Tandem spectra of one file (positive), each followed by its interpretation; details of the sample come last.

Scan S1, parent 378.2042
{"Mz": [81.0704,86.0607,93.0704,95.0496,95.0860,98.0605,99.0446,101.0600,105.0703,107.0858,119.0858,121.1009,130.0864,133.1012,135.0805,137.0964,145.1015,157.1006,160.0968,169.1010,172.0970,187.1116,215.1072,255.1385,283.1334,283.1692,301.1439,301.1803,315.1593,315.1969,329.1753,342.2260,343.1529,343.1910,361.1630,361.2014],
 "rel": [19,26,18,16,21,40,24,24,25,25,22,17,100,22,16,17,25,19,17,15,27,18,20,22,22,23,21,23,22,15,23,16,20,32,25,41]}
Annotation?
Tentative composition C22H29NNaO3+. Another ion of the same compound would help confirm this. (p = 0.53). RT 563 s.
Annotated peaks: 81.0704 C6H9+; 86.0607 C4H8NO+; 93.0704 C7H9+; 95.0496 C6H7O+; 95.0860 C7H11+; 98.0605 C5H8NO+; 99.0446 C5H7O2+; 101.0600 C5H9O2+; 105.0703 C8H9+; 107.0858 C8H11+; 119.0858 C9H11+; 121.1009 C9H13+; 130.0864 C6H12NO2+; 135.0805 C9H11O+; 137.0964 C9H13O+; 160.0968 C7H14NO3+; 169.1010 C13H13+; 172.0970 C8H14NO3+; 187.1116 C13H15O+ (loss of C9H14NNaO2); 215.1072 C14H15O2+ (loss of C8H14NNaO); 255.1385 C17H19O2+ (loss of C5H10NNaO); 283.1334 C18H19O3+ (loss of C4H10NNa); 283.1692 C19H23O2+ (loss of C3H6NNaO); 301.1803 C19H25O3+ (loss of C3H4NNa); 315.1969 C20H27O3+ (loss of C2H2NNa); 361.2014 C22H28NNaO2+•

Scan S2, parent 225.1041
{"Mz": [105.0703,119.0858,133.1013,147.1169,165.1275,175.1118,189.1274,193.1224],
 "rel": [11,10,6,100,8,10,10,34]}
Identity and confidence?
Tentative composition C13H18ClO+. (p = 0.64). RT 551 s.
Annotated peaks: 105.0703 C8H9+ (loss of C5H9ClO); 119.0858 C9H11+ (loss of C4H7ClO); 147.1169 C11H15+ (loss of C2H3ClO); 165.1275 C11H17O+ (loss of C2HCl); 175.1118 C12H15O+ (loss of CH3Cl); 189.1274 C13H17O+ (loss of HCl)

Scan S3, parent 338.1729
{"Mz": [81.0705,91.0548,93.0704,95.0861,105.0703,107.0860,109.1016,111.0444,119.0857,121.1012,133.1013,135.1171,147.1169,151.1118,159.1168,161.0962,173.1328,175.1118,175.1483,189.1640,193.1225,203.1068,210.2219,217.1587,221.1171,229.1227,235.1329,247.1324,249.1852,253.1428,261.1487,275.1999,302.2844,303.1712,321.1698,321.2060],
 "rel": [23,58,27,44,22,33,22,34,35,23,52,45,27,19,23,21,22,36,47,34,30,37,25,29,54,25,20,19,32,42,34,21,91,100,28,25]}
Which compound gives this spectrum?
Low-mass fragments fit 173.1328 C13H17+, 159.1168 C12H15+, 151.1118 C10H15O+, 147.1169 C11H15+, 135.1171 C10H15+, 121.1012 C9H13+, 119.0857 C9H11+, 111.0444 C6H7O2+, 109.1016 C8H13+, 107.0860 C8H11+, 105.0703 C8H9+, 95.0861 C7H11+, 93.0704 C7H9+, 91.0548 C7H7+, 81.0705 C6H9+. RT 589 s.

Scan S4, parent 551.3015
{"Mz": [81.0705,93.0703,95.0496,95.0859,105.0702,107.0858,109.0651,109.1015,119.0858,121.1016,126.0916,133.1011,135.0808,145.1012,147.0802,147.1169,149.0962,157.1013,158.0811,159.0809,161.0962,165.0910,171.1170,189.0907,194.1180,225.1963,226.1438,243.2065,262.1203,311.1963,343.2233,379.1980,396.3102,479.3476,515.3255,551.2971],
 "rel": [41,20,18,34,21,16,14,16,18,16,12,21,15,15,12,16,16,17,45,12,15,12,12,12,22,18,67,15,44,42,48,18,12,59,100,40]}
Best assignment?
Precursor loses HCl to 515.3255. Low-mass fragments fit 171.1170 C13H15+, 157.1013 C12H13+, 149.0962 C10H13O+, 147.1169 C11H15+, 135.0808 C9H11O+, 126.0916 C7H12NO+, 121.1016 C9H13+, 119.0858 C9H11+, 109.1015 C8H13+, 109.0651 C7H9O+, 107.0858 C8H11+, 105.0702 C8H9+, 95.0859 C7H11+, 95.0496 C6H7O+, 93.0703 C7H9+, 81.0705 C6H9+. RT 566 s.

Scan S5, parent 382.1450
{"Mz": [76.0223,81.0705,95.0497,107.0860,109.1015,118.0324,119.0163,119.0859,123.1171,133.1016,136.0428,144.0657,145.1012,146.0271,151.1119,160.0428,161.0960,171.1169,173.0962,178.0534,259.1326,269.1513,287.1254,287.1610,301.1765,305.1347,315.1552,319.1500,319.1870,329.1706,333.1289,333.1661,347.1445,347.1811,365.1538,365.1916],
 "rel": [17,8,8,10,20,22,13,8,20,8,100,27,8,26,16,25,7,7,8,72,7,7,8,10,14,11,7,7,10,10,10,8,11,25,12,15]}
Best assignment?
Low-mass fragments fit 171.1169 C13H15+, 151.1119 C10H15O+, 144.0657 C6H10NO3+, 123.1171 C9H15+, 119.0859 C9H11+, 109.1015 C8H13+, 107.0860 C8H11+, 95.0497 C6H7O+, 81.0705 C6H9+. RT 485 s.

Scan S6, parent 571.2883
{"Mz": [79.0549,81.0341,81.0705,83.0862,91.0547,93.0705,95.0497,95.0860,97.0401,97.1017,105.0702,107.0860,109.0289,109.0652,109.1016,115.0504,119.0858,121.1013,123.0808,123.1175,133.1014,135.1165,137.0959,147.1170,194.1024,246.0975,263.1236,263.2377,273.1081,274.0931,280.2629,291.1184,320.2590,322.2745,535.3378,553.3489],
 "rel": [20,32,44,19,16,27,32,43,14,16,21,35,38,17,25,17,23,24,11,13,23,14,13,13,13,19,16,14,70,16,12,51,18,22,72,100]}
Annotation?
Low-mass fragments fit 147.1170 C11H15+, 123.1175 C9H15+, 123.0808 C8H11O+, 121.1013 C9H13+, 119.0858 C9H11+, 115.0504 C4H7N2O2+, 109.1016 C8H13+, 109.0652 C7H9O+, 109.0289 C6H5O2+, 107.0860 C8H11+, 105.0702 C8H9+, 97.1017 C7H13+, 97.0401 C4H5N2O+, 95.0860 C7H11+, 95.0497 C6H7O+, 93.0705 C7H9+, 91.0547 C7H7+, 83.0862 C6H11+, 81.0705 C6H9+, 81.0341 C5H5O+, 79.0549 C6H7+. RT 608 s.

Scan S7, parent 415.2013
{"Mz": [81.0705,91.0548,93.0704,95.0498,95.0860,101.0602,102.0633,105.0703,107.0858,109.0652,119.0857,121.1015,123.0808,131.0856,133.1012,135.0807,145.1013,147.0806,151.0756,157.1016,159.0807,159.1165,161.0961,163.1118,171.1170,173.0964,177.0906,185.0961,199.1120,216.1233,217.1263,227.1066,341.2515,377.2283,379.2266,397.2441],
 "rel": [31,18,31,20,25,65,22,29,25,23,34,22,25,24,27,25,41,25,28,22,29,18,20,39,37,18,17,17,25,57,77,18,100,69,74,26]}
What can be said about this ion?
Precursor loses HCl to 379.2266. Low-mass fragments fit 171.1170 C13H15+, 157.1016 C12H13+, 135.0807 C9H11O+, 131.0856 C10H11+, 123.0808 C8H11O+, 121.1015 C9H13+, 119.0857 C9H11+, 109.0652 C7H9O+, 107.0858 C8H11+, 105.0703 C8H9+, 101.0602 C5H9O2+, 95.0860 C7H11+, 95.0498 C6H7O+, 93.0704 C7H9+, 91.0548 C7H7+, 81.0705 C6H9+. RT 499 s.

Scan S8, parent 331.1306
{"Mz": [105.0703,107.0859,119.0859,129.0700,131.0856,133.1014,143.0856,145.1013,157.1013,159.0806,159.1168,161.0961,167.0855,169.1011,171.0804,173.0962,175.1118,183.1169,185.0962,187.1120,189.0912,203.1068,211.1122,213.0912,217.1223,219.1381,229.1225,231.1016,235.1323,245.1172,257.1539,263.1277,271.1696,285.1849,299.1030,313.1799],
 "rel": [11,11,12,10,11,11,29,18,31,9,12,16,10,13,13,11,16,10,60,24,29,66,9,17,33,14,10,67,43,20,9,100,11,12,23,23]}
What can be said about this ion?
Tentative composition C16H24ClO5+. (p = 0.52). RT 532 s.
Annotated peaks: 105.0703 C8H9+; 107.0859 C8H11+; 119.0859 C9H11+; 129.0700 C10H9+; 131.0856 C10H11+; 143.0856 C11H11+ (loss of C5H13ClO5); 157.1013 C12H13+ (loss of C4H11ClO5); 159.0806 C11H11O+ (loss of C5H13ClO4); 159.1168 C12H15+ (loss of C4H9ClO5); 161.0961 C11H13O+ (loss of C5H11ClO4); 167.0855 C13H11+ (loss of C3H13ClO5); 169.1011 C13H13+ (loss of C3H11ClO5); 171.0804 C12H11O+ (loss of C4H13ClO4); 173.0962 C12H13O+ (loss of C4H11ClO4); 175.1118 C12H15O+ (loss of C4H9ClO4); 183.1169 C14H15+ (loss of C2H9ClO5); 185.0962 C13H13O+ (loss of C3H11ClO4); 187.1120 C13H15O+ (loss of C3H9ClO4); 203.1068 C13H15O2+ (loss of C3H9ClO3); 211.1122 C15H15O+ (loss of CH9ClO4); 213.0912 C14H13O2+ (loss of C2H11ClO3); 217.1223 C14H17O2+ (loss of C2H7ClO3); 219.1381 C14H19O2+ (loss of C2H5ClO3); 229.1225 C15H17O2+ (loss of CH7ClO3); 231.1016 C14H15O3+ (loss of C2H9ClO2); 245.1172 C15H17O3+ (loss of CH7ClO2); 263.1277 C15H19O4+ (loss of CH5ClO)

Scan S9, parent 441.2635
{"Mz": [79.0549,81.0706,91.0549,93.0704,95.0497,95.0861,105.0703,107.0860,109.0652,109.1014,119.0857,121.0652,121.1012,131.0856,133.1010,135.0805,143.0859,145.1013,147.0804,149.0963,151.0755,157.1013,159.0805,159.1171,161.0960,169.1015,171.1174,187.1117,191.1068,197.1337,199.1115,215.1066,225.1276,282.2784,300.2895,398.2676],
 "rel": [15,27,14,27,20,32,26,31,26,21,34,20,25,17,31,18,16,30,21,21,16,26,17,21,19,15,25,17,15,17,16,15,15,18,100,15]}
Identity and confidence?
Tentative composition C27H37O5+. (p = 0.82). RT 535 s.
Candidates for C27H36O5 [M+H]+, with the chance of each: COC(=O)C1(C)CCCC2(C)C1CCC13C=C(C(C)C)C(CC21)C1C(=O)C2OC2C(=O)C13, p=0.10; COC1(C)C=C(C)C(C(C)=CC=CC=CC=CC2(C)C3OC(=O)C2(C)C(=O)C3C)OC1C, p=0.03; not listed, p=0.87
Annotated peaks: 79.0549 C6H7+; 81.0706 C6H9+; 91.0549 C7H7+; 93.0704 C7H9+; 95.0497 C6H7O+; 95.0861 C7H11+; 105.0703 C8H9+; 107.0860 C8H11+; 109.0652 C7H9O+; 109.1014 C8H13+; 119.0857 C9H11+; 121.0652 C8H9O+; 121.1012 C9H13+; 131.0856 C10H11+; 135.0805 C9H11O+; 143.0859 C11H11+; 147.0804 C10H11O+; 149.0963 C10H13O+; 151.0755 C9H11O2+; 157.1013 C12H13+; 159.0805 C11H11O+; 159.1171 C12H15+; 161.0960 C11H13O+; 169.1015 C13H13+; 171.1174 C13H15+; 187.1117 C13H15O+; 191.1068 C12H15O2+; 197.1337 C15H17+; 199.1115 C14H15O+; 215.1066 C14H15O2+; 225.1276 C16H17O+

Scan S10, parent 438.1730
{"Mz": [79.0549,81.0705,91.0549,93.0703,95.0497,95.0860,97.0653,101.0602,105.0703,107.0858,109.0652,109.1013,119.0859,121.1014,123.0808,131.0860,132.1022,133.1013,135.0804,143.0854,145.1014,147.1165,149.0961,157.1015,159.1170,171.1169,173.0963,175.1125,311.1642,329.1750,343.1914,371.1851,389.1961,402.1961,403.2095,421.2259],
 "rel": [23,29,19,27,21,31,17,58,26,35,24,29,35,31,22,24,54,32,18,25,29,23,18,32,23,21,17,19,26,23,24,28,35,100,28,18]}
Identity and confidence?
Low-mass fragments fit 171.1169 C13H15+, 159.1170 C12H15+, 157.1015 C12H13+, 143.0854 C11H11+, 132.1022 C6H14NO2+, 131.0860 C10H11+, 123.0808 C8H11O+, 121.1014 C9H13+, 119.0859 C9H11+, 109.1013 C8H13+, 109.0652 C7H9O+, 107.0858 C8H11+, 105.0703 C8H9+, 101.0602 C5H9O2+, 97.0653 C6H9O+, 95.0860 C7H11+, 95.0497 C6H7O+, 93.0703 C7H9+, 91.0549 C7H7+, 81.0705 C6H9+, 79.0549 C6H7+. RT 585 s.

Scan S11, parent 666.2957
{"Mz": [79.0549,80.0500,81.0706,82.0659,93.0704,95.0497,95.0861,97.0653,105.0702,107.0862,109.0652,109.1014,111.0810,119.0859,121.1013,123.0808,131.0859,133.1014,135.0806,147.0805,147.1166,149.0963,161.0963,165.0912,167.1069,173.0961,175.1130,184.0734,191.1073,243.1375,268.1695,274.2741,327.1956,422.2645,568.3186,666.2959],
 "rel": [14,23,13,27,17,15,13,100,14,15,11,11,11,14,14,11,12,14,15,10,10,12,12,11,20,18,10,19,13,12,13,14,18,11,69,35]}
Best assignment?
Low-mass fragments fit 149.0963 C10H13O+, 135.0806 C9H11O+, 131.0859 C10H11+, 123.0808 C8H11O+, 121.1013 C9H13+, 119.0859 C9H11+, 111.0810 C7H11O+, 109.1014 C8H13+, 109.0652 C7H9O+, 107.0862 C8H11+, 105.0702 C8H9+, 97.0653 C6H9O+, 95.0861 C7H11+, 95.0497 C6H7O+, 93.0704 C7H9+, 82.0659 C5H8N+, 81.0706 C6H9+, 80.0500 C5H6N+, 79.0549 C6H7+. RT 520 s.

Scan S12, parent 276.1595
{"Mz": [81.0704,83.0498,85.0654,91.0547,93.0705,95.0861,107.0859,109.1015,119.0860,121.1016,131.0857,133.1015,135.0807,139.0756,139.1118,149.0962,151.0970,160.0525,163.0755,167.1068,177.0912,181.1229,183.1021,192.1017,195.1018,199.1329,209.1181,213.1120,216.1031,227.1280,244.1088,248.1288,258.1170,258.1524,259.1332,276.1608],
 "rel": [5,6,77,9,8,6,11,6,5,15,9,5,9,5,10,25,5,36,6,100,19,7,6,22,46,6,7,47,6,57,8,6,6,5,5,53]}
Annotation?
Tentative composition C16H22NO3+. (p = 0.87). RT 489 s.
Annotated peaks: 81.0704 C6H9+ (loss of C10H13NO3); 83.0498 C5H7O+ (loss of C11H15NO2); 85.0654 C5H9O+ (loss of C11H13NO2); 91.0547 C7H7+ (loss of C9H15NO3); 93.0705 C7H9+ (loss of C9H13NO3); 95.0861 C7H11+ (loss of C9H11NO3); 107.0859 C8H11+ (loss of C8H11NO3); 109.1015 C8H13+ (loss of C8H9NO3); 119.0860 C9H11+ (loss of C7H11NO3); 121.1016 C9H13+ (loss of C7H9NO3); 131.0857 C10H11+ (loss of C6H11NO3); 135.0807 C9H11O+ (loss of C7H11NO2); 139.0756 C8H11O2+ (loss of C8H11NO); 139.1118 C9H15O+ (loss of C7H7NO2); 149.0962 C10H13O+ (loss of C6H9NO2); 160.0525 C10H8O2+•; 163.0755 C10H11O2+ (loss of C6H11NO); 167.1068 C10H15O2+ (loss of C6H7NO); 177.0912 C11H13O2+ (loss of C5H9NO); 181.1229 C11H17O2+ (loss of C5H5NO); 183.1021 C10H15O3+ (loss of C6H7N); 192.1017 C11H14NO2+ (loss of C5H8O); 195.1018 C11H15O3+ (loss of C5H7N); 199.1329 C11H19O3+ (loss of C5H3N); 209.1181 C12H17O3+ (loss of C4H5N); 216.1031 C13H14NO2+ (loss of C3H8O); 248.1288 C14H18NO3+ (loss of C2H4); 259.1332 C16H19O3+ (loss of NH3); 276.1608 C16H22NO3+ (precursor)

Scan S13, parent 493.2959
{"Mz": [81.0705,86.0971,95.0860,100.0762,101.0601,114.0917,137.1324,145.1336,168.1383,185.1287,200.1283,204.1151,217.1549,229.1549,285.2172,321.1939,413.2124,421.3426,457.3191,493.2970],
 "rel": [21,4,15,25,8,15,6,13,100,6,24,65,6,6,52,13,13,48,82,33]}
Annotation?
Low-mass fragments fit 145.1336 C7H17N2O+, 137.1324 C10H17+, 114.0917 C6H12NO+, 101.0601 C5H9O2+, 100.0762 C5H10NO+, 95.0860 C7H11+, 81.0705 C6H9+. RT 558 s.

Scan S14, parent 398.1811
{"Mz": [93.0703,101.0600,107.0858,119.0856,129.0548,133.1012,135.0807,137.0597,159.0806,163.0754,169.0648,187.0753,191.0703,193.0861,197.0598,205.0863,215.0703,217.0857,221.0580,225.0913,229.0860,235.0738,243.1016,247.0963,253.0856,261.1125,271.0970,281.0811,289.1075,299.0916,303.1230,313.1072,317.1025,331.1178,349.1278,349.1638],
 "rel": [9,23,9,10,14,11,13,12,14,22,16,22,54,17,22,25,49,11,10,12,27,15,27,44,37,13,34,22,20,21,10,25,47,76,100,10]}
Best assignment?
The ion is C19H28NO8+. (p = 0.99). RT 557 s.
Annotated peaks: 93.0703 C7H9+; 101.0600 C5H9O2+; 107.0858 C8H11+; 119.0856 C9H11+; 129.0548 C6H9O3+; 135.0807 C9H11O+; 137.0597 C8H9O2+; 159.0806 C11H11O+; 163.0754 C10H11O2+; 169.0648 C12H9O+; 187.0753 C12H11O2+; 191.0703 C11H11O3+; 193.0861 C11H13O3+; 197.0598 C13H9O2+; 205.0863 C12H13O3+ (loss of C7H15NO5); 215.0703 C13H11O3+ (loss of C6H17NO5); 217.0857 C13H13O3+ (loss of C6H15NO5); 261.1125 C15H17O4+ (loss of C4H11NO4); 271.0970 C16H15O4+ (loss of C3H13NO4); 281.0811 C17H13O4+ (loss of C2H15NO4); 289.1075 C16H17O5+ (loss of C3H11NO3); 299.0916 C17H15O5+ (loss of C2H13NO3); 303.1230 C17H19O5+ (loss of C2H9NO3); 313.1072 C18H17O5+ (loss of CH11NO3); 317.1025 C17H17O6+ (loss of C2H11NO2); 331.1178 C18H19O6+ (loss of CH9NO2)

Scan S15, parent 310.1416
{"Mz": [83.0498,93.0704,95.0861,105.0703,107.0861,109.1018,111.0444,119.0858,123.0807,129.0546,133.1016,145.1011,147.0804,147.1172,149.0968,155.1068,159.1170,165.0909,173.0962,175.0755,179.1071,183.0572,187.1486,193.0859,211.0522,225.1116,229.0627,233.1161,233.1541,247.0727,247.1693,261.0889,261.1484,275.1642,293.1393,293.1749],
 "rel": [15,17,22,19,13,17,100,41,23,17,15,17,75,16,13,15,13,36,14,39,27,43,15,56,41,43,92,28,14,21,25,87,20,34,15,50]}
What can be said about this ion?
Likely calcium adduct ion: CaC11H25N3O3Na+. (p = 0.53). RT 538 s.

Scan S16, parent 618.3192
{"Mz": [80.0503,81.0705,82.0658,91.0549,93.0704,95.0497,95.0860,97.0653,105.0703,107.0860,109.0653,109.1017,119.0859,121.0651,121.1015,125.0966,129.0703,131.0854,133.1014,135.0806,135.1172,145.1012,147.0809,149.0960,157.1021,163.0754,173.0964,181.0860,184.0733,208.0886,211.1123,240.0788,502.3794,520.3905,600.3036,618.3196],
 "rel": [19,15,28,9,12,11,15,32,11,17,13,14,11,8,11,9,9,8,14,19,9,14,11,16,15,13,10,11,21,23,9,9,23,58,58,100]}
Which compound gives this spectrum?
Low-mass fragments fit 157.1021 C12H13+, 135.1172 C10H15+, 135.0806 C9H11O+, 131.0854 C10H11+, 129.0703 C10H9+, 125.0966 C8H13O+, 121.1015 C9H13+, 121.0651 C8H9O+, 119.0859 C9H11+, 109.1017 C8H13+, 109.0653 C7H9O+, 107.0860 C8H11+, 105.0703 C8H9+, 97.0653 C6H9O+, 95.0860 C7H11+, 95.0497 C6H7O+, 93.0704 C7H9+, 91.0549 C7H7+, 82.0658 C5H8N+, 81.0705 C6H9+, 80.0503 C5H6N+. RT 603 s.

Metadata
Source given for the study: environmental samples
MS platform: Q Exactive
Preparation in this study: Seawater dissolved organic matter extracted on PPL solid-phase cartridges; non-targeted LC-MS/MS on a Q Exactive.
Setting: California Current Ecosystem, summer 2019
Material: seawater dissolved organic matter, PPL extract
Extract: PPL solid-phase extraction
Dataset: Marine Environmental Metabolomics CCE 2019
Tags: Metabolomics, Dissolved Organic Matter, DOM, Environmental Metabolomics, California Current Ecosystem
